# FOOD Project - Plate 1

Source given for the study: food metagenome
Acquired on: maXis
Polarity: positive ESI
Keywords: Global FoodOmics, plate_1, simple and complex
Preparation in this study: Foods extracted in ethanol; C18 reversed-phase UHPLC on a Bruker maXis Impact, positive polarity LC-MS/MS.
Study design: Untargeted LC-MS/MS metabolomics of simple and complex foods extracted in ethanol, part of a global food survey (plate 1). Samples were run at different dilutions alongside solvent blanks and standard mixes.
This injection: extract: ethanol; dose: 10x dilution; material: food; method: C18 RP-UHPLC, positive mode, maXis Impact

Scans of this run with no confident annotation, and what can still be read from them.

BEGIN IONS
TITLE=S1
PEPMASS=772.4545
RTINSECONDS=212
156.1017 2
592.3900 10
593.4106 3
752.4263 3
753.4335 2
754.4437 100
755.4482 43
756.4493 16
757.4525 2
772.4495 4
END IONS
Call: Likely formula C39H65NO14 ([M+H]+, ion C39H66NO14+).

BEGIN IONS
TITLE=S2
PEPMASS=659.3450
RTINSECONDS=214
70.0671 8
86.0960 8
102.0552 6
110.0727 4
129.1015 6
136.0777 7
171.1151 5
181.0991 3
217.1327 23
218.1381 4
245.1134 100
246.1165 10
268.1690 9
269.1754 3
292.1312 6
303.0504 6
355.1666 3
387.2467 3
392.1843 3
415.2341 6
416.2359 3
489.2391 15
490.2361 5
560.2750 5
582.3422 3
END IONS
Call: [M+H]+ of C32H46N6O9; probably CC(NC(=O)C(N)C(C)C)C(=O)N1CCCC1C(=O)NC(Cc1ccccc1)C(=O)N1CCCC1C(=O)NC(CCC(=O)O)C(=O)O or a near isomer. Likely class: Carboxylic acids and derivatives.
Ranked candidates for C32H46N6O9 [M+H]+: CC(NC(=O)C(N)C(C)C)C(=O)N1CCCC1C(=O)NC(Cc1ccccc1)C(=O)N1CCCC1C(=O)NC(CCC(=O)O)C(=O)O, p=0.77 | something else, p=0.23
Annotated peaks: m/z 489.2391 C29H33N2O5+ (loss of C3H14N4O4) | m/z 268.1690 C18H22NO+ | m/z 217.1327 C13H17N2O+ | m/z 129.1015 C6H13N2O+ | m/z 102.0552 C4H8NO2+ | m/z 86.0960 C5H12N+

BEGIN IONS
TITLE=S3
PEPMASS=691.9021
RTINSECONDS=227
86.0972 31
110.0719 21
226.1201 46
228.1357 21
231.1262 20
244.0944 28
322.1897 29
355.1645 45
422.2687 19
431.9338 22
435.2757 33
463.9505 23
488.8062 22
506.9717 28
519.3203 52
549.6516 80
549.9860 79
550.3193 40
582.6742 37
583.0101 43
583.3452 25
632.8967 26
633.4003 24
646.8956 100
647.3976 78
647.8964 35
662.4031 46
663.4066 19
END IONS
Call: Fragments with one fitting formula: 86.0972 C5H12N+. Possible markers: 86.0972 (leucine or isoleucine immonium).

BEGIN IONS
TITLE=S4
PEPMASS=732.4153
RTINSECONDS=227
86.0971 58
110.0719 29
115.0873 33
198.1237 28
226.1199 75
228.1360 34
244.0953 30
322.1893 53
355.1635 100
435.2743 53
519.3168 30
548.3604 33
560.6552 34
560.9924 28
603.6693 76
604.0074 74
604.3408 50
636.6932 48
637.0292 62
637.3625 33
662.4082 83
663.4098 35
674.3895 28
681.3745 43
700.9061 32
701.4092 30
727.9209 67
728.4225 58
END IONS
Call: Fragments with one fitting formula: 115.0873 C5H11N2O+, 86.0971 C5H12N+. Possible markers: 86.0971 (leucine or isoleucine immonium).

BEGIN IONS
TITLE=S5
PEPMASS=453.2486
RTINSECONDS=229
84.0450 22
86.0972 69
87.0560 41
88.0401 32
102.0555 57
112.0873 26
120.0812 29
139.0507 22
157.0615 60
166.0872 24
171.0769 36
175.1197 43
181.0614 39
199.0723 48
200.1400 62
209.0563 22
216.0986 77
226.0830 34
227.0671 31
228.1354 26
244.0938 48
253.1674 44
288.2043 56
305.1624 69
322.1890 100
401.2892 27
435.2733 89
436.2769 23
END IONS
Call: Fragments with one fitting formula: 120.0812 C8H10N+, 102.0555 C4H8NO2+, 88.0401 C3H6NO2+, 87.0560 C3H7N2O+, 86.0972 C5H12N+, 84.0450 C4H6NO+. Possible markers: 120.0812 (phenylalanine immonium), 86.0972 (leucine or isoleucine immonium), 84.0450 (glutamate or glutamine fragment).

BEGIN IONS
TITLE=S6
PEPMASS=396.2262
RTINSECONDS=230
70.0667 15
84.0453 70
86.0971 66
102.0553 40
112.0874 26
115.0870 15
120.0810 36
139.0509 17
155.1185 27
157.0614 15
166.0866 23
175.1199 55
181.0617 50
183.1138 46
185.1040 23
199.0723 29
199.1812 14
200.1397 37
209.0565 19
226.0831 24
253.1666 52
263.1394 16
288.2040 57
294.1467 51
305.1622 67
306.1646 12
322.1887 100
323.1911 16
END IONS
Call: Neutral losses: C3H9NO2 to 305.1622. Fragments with one fitting formula: 155.1185 C8H15N2O+, 120.0810 C8H10N+, 115.0870 C5H11N2O+, 102.0553 C4H8NO2+, 86.0971 C5H12N+, 84.0453 C4H6NO+. Possible markers: 120.0810 (phenylalanine immonium), 86.0971 (leucine or isoleucine immonium), 84.0453 (glutamate or glutamine fragment).

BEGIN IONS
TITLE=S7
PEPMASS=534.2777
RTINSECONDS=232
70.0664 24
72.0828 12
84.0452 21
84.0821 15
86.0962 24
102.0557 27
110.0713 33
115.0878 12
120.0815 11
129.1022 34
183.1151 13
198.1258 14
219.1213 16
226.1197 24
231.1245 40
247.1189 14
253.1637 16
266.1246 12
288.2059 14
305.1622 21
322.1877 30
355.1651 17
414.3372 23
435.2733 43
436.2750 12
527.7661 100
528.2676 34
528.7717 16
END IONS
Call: Fragments with one fitting formula: 120.0815 C8H10N+, 102.0557 C4H8NO2+, 86.0962 C5H12N+, 84.0452 C4H6NO+, 70.0664 C4H8N+. Possible markers: 86.0962 (leucine or isoleucine immonium), 84.0452 (glutamate or glutamine fragment), 70.0664 (proline immonium).

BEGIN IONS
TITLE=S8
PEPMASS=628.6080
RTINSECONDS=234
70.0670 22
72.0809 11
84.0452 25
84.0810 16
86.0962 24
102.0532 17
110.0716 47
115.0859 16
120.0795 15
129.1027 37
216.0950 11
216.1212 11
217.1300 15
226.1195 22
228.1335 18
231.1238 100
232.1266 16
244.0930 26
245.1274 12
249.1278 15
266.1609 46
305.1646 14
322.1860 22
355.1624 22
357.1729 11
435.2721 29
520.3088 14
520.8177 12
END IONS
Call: Fragments with one fitting formula: 115.0859 C5H11N2O+, 86.0962 C5H12N+, 84.0810 C5H10N+, 84.0452 C4H6NO+, 72.0809 C4H10N+. Possible markers: 86.0962 (leucine or isoleucine immonium), 84.0810 (lysine or pipecolate immonium), 84.0452 (glutamate or glutamine fragment).

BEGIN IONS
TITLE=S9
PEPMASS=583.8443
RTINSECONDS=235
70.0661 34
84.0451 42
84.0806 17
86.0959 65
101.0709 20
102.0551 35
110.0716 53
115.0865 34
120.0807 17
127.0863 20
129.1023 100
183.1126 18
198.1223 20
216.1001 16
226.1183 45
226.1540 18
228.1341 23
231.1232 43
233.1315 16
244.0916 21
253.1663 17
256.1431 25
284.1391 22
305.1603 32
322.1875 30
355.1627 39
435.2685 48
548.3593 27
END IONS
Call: Fragments with one fitting formula: 120.0807 C8H10N+, 115.0865 C5H11N2O+, 102.0551 C4H8NO2+, 101.0709 C4H9N2O+, 86.0959 C5H12N+, 84.0806 C5H10N+, 84.0451 C4H6NO+, 70.0661 C4H8N+. Possible markers: 120.0807 (phenylalanine immonium), 86.0959 (leucine or isoleucine immonium), 84.0806 (lysine or pipecolate immonium).

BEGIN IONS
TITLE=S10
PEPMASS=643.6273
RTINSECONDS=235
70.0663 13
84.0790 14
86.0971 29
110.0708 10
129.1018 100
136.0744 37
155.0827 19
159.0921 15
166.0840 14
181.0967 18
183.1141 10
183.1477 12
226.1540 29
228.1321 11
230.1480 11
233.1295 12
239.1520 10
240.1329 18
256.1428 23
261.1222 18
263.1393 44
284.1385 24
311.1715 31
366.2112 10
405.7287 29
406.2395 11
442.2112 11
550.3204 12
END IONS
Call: Fragments with one fitting formula: 86.0971 C5H12N+, 70.0663 C4H8N+. Possible markers: 86.0971 (leucine or isoleucine immonium).

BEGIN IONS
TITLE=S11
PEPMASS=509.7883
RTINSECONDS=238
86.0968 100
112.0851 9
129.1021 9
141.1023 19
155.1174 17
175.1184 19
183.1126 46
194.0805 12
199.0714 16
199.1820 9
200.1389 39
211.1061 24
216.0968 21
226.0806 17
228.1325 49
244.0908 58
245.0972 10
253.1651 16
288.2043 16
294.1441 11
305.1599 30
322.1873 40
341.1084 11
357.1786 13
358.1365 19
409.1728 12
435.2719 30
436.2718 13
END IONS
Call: Fragments with one fitting formula: 86.0968 C5H12N+. Possible markers: 86.0968 (leucine or isoleucine immonium).

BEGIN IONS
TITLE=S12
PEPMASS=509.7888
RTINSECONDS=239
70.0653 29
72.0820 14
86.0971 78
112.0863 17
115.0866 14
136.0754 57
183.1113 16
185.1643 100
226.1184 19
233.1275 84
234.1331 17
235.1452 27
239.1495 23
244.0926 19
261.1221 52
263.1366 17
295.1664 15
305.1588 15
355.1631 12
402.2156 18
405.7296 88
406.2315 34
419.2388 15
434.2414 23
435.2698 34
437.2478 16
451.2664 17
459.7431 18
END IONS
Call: Fragments with one fitting formula: 115.0866 C5H11N2O+, 86.0971 C5H12N+, 72.0820 C4H10N+, 70.0653 C4H8N+. Possible markers: 86.0971 (leucine or isoleucine immonium), 70.0653 (proline immonium).

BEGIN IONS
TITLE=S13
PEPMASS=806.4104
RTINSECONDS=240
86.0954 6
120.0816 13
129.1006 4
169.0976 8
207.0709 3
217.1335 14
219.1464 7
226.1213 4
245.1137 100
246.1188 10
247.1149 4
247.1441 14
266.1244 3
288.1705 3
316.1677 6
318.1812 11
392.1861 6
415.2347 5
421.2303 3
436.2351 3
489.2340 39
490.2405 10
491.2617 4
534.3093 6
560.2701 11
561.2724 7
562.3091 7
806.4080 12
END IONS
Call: [M+H]+ of C41H55N7O10; a weak lead is CC(NC(=O)C(NC(=O)C(N)Cc1ccccc1)C(C)C)C(=O)N1CCCC1C(=O)NC(Cc1ccccc1)C(=O)N1CCCC1C(=O)NC(CCC(=O)O)C(=O)O or something close to it. Likely class: Carboxylic acids and derivatives.
Ranked candidates for C41H55N7O10 [M+H]+: CC(NC(=O)C(NC(=O)C(N)Cc1ccccc1)C(C)C)C(=O)N1CCCC1C(=O)NC(Cc1ccccc1)C(=O)N1CCCC1C(=O)NC(CCC(=O)O)C(=O)O, p=0.58 | something else, p=0.42
Annotated peaks: m/z 806.4080 C41H56N7O10+ precursor | m/z 489.2340 C24H33N4O7+ | m/z 318.1812 C17H24N3O3+ | m/z 247.1441 C14H19N2O2+ | m/z 247.1149 C7H15N6O4+ | m/z 217.1335 C13H17N2O+ | m/z 169.0976 C8H13N2O2+ | m/z 120.0816 C8H10N+ | m/z 86.0954 C5H12N+

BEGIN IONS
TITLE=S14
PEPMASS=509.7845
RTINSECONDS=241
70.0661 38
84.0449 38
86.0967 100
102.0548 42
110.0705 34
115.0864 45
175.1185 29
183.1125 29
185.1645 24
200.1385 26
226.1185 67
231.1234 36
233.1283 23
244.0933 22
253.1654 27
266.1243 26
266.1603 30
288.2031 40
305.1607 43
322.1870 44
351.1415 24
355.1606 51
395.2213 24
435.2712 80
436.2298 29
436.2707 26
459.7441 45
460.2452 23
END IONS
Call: Fragments with one fitting formula: 115.0864 C5H11N2O+, 102.0548 C4H8NO2+, 86.0967 C5H12N+, 84.0449 C4H6NO+, 70.0661 C4H8N+. Possible markers: 86.0967 (leucine or isoleucine immonium), 84.0449 (glutamate or glutamine fragment), 70.0661 (proline immonium).

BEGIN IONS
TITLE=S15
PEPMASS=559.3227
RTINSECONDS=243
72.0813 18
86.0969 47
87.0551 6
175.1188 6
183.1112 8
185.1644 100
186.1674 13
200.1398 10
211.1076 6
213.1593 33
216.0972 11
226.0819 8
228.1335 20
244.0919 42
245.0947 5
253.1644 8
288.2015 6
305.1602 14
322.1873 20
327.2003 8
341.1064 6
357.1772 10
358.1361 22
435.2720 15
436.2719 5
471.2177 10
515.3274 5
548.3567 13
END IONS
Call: Fragments with one fitting formula: 87.0551 C3H7N2O+, 86.0969 C5H12N+, 72.0813 C4H10N+. Possible markers: 86.0969 (leucine or isoleucine immonium).

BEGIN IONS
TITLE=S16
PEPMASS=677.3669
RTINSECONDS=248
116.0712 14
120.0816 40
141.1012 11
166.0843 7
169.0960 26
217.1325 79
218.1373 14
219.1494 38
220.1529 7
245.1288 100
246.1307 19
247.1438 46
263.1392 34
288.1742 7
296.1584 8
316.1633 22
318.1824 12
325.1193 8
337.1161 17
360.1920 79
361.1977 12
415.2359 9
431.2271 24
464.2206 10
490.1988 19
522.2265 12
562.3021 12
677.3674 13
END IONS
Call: [M+H]+ of C36H48N6O7; probably CC(NC(=O)C(NC(=O)C(N)Cc1ccccc1)C(C)C)C(=O)N1CCCC1C(=O)NC(Cc1ccccc1)C(=O)N1CCCC1C(=O)O or a near isomer. Likely class: Polypeptides.
Ranked candidates for C36H48N6O7 [M+H]+: CC(NC(=O)C(NC(=O)C(N)Cc1ccccc1)C(C)C)C(=O)N1CCCC1C(=O)NC(Cc1ccccc1)C(=O)N1CCCC1C(=O)O, p=0.74 | something else, p=0.26
Annotated peaks: m/z 677.3674 C36H49N6O7+ precursor | m/z 562.3021 C31H40N5O5+ (loss of C5H9NO2) | m/z 490.1988 C27H28N3O6+ (loss of C9H21N3O) | m/z 464.2206 C26H30N3O5+ | m/z 360.1920 C19H26N3O4+ | m/z 288.1742 C21H22N+ | m/z 263.1392 C14H19N2O3+ | m/z 247.1438 C14H19N2O2+ | m/z 245.1288 C14H17N2O2+ | m/z 219.1494 C13H19N2O+ | m/z 217.1325 C13H17N2O+ | m/z 141.1012 C7H13N2O+ | m/z 120.0816 C8H10N+ | m/z 116.0712 C5H10NO2+

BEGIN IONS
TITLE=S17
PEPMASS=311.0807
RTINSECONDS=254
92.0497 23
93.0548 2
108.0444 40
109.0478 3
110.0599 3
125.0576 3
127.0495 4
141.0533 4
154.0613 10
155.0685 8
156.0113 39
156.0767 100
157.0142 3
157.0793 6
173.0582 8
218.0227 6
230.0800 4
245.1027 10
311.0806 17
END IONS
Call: [M+H]+ of C12H14N4O4S, probably Sulfadimethoxine, COc1cc(NS(=O)(=O)c2ccc(N)cc2)nc(OC)n1. Likely class: Benzene and substituted derivatives.
Ranked candidates for C12H14N4O4S [M+H]+: Sulfadimethoxine, COc1cc(NS(=O)(=O)c2ccc(N)cc2)nc(OC)n1, p=0.79 | sulphamoprine, COc1cc(OC)nc(NS(=O)(=O)c2ccc(N)cc2)n1, p=0.09 | Sulfadoxine, COc1ncnc(NS(=O)(=O)c2ccc(N)cc2)c1OC, p=0.05 | something else, p=0.07
Annotated peaks: m/z 311.0806 C12H15N4O4S+ precursor | m/z 245.1027 C12H13N4O2+ (loss of H2O2S) | m/z 218.0227 C6H8N3O4S+ (*S(=O)(=O)Nc1cc(OC)nc(OC)n1) | m/z 156.0767 C6H10N3O2+ (*Nc1cc(OC)nc(OC)n1) | m/z 156.0113 C6H6NO2S+ (*S(=O)(=O)c1ccc(N)cc1) | m/z 154.0613 C6H8N3O2+ (*Nc1cc(OC)nc(OC)n1) | m/z 108.0444 C6H6NO+ | m/z 92.0497 C6H6N+ (*c1ccc(N)cc1)

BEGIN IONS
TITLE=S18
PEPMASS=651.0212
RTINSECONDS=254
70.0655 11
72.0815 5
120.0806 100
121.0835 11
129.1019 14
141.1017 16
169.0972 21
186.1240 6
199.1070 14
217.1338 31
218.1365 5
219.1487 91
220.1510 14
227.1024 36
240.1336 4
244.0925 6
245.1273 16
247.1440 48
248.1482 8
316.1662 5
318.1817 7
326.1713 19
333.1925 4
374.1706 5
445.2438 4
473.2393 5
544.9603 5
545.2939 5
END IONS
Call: Fragments with one fitting formula: 120.0806 C8H10N+, 70.0655 C4H8N+. Possible markers: 120.0806 (phenylalanine immonium).

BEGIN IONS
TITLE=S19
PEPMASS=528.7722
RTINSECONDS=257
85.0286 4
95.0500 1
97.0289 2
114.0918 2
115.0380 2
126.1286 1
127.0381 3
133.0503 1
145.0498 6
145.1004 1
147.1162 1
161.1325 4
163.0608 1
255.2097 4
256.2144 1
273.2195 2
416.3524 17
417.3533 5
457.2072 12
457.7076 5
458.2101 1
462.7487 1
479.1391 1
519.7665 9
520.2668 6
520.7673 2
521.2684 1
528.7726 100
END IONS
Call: Fragments with one fitting formula: 161.1325 C12H17+, 147.1162 C11H15+, 126.1286 C8H16N+, 95.0500 C6H7O+, 85.0286 C4H5O2+.
